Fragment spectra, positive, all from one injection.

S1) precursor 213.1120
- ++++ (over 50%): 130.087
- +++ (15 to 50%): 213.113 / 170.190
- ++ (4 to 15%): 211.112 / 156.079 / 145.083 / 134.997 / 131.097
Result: Ion formula probably C12H13N4+. A better scan would help confirm this. Retention time: 13.3 min.

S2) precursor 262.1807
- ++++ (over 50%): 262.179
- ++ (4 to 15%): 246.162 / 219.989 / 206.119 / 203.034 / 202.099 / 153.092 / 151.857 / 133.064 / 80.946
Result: Ion formula probably C16H24NO2+. Retention time: 13.1 min.

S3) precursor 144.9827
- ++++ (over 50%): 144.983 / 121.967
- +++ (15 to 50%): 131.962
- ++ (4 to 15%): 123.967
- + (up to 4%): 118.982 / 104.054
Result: Reads as inorganic or metal-containing ion. A better scan would help confirm this. (p = 0.77). Retention time: 13.0 min.

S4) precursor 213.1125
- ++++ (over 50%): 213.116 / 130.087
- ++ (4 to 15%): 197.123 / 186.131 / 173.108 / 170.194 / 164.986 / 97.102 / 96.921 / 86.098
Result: Formula: undetermined. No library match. Retention time: 13.2 min.

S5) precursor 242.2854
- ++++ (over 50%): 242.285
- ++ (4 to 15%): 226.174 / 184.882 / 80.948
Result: Ion formula probably C16H36N+. Retention time: 13.0 min.

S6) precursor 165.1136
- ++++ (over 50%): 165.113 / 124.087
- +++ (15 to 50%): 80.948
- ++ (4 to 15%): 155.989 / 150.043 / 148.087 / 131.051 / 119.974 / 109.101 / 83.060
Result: Ion formula probably C8H13N4+. (p = 0.85). Retention time: 13.2 min.
Annotated peaks: 83.060 = C4H7N2+ loss of C4H6N2; 124.087 = C6H10N3+ loss of C2H3N; 148.087 = C8H10N3+ loss of NH3; 165.113 = C8H13N4+ (precursor)

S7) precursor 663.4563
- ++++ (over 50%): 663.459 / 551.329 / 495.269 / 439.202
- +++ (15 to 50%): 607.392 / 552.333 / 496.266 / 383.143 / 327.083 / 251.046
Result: Mass differences fit C4H8 to 607.392. Formula: undetermined. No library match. Retention time: 13.4 min.

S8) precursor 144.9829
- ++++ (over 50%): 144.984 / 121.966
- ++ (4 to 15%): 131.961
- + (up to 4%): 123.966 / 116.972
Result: Reads as inorganic or metal-containing ion. (p = 0.80). Retention time: 13.0 min.

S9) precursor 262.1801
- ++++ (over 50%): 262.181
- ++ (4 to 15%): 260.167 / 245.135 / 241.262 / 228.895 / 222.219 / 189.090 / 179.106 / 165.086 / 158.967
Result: Ion formula probably C16H24NO2+. Retention time: 13.0 min.

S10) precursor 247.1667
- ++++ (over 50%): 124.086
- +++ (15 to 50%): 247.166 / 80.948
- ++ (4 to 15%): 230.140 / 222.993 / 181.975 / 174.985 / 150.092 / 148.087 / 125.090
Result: Ion formula probably C12H19N6+. A better scan would help confirm this. (p = 0.90). Retention time: 13.2 min.
Annotated peaks: 124.086 = C6H10N3+ loss of C6H9N3; 148.087 = C8H10N3+ loss of C4H9N3; 230.140 = C12H16N5+ loss of NH3; 247.166 = C12H19N6+ (precursor)

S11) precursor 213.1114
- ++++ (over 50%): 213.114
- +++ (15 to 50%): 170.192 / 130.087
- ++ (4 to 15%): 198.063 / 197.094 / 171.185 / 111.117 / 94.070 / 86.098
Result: Ion formula probably C12H13N4+. A better scan would help confirm this. Retention time: 13.3 min.

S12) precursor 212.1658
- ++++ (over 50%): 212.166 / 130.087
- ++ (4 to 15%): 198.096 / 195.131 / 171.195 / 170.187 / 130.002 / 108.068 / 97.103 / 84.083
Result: Ion formula probably C12H22NO2+. A better scan would help confirm this. (p = 0.90). Retention time: 13.3 min.
Annotated peaks: 130.087 = C6H12NO2+ loss of C6H10; 212.166 = C12H22NO2+ (precursor)
Possible structures for C12H21NO2 [M+H]+ (probability): 1-cyclohexylpiperidine-2-carboxylic acid, O=C(O)C1CCCCN1C1CCCCC1, p=0.19; 1-(cyclohexylamino)cyclopentane-1-carboxylic acid, O=C(O)C1(NC2CCCCC2)CCCC1, p=0.16; cyclohexyl piperidine-2-carboxylate, O=C(OC1CCCCC1)C1CCCCN1, p=0.04; other, p=0.61

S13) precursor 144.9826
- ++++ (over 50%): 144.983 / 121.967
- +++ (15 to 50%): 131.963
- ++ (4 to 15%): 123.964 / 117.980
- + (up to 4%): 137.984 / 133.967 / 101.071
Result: Reads as inorganic or metal-containing ion. (p = 0.80). Retention time: 13.1 min.

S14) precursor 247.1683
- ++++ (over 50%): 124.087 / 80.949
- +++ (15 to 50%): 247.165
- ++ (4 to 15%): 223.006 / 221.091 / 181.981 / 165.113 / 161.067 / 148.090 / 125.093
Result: Ion formula probably C12H19N6+. A better scan would help confirm this. (p = 0.81). Retention time: 13.3 min.
Annotated peaks: 124.087 = C6H10N3+ loss of C6H9N3; 165.113 = C8H13N4+ loss of C4H6N2; 247.165 = C12H19N6+ (precursor)

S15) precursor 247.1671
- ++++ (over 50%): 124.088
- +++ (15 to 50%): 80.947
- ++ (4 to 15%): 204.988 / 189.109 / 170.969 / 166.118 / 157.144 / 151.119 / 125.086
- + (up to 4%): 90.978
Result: Ion formula probably C12H19N6+. A better scan would help confirm this. (p = 0.86). Retention time: 13.3 min.
Annotated peaks: 124.088 = C6H10N3+ loss of C6H9N3

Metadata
Species: Mus musculus
Mass spectrometer: maXis
Study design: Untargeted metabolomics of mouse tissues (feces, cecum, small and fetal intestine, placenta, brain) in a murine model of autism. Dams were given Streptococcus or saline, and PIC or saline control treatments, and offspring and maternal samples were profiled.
Data set: CalTech murine model autism study
